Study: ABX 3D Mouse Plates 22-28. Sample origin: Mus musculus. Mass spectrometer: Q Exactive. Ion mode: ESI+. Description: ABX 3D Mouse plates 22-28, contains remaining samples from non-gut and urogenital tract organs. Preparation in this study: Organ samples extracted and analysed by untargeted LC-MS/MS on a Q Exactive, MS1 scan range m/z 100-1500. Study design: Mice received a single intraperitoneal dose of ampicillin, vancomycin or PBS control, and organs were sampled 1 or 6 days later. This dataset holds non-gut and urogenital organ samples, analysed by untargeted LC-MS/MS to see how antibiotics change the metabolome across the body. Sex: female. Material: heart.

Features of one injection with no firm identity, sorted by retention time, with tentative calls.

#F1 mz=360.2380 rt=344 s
[275.1618, 3]
[229.1433, 9] C12H21O4+
[115.0754, 100] C6H11O2+
[97.0651, 2]
[72.9391, 2]
[69.0702, 15] C5H9+
[59.0583, 2]
[54.0541, 1]
[53.9364, 2]
Assignment: Tentative composition C18H34NO6+.
Chance of each structure for C18H30O6 [M+NH4]+: 1,8,15-trioxacyclohenicosane-2,9,16-trione, O=C1CCCCCOC(=O)CCCCCOC(=O)CCCCCO1, p=19% | CC1CCCC(=O)OC(C)CCCC(=O)OC(C)CCCC(=O)O1, p=12% | not listed, p=69%

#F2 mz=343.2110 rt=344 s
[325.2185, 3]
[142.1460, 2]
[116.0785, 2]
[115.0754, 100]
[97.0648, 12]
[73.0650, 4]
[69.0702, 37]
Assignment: Tentative formulas, best first: C18H31O6+ (score 0.85, explains 82%). If C18H31O6+: assigned ions: 115.0754 C6H11O2+, 97.0648 C6H9O+, 69.0702 C5H9+.

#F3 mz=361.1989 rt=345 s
[361.1983, 100] C19H30NaO5+ precursor
[327.9100, 4]
[275.1620, 33] C15H24NaO3+ (C4H6O2 lost)
[237.1097, 21] C11H18NaO4+
[223.1095, 3]
[220.7591, 3]
[116.0789, 5]
[115.0753, 38] C6H11O2+
[89.9152, 3]
[69.0700, 6] C5H9+
Assignment: Ion formula C19H30NaO5+; adduct and structure open. A better scan would help confirm this.
Chance of each structure for C19H30O5 [M+Na]+: Lapiferine, CC=CC(=O)OC1CC2OC2C(O)C2(C)CCC(O)(C(C)C)C12C, p=10% | not listed, p=90%
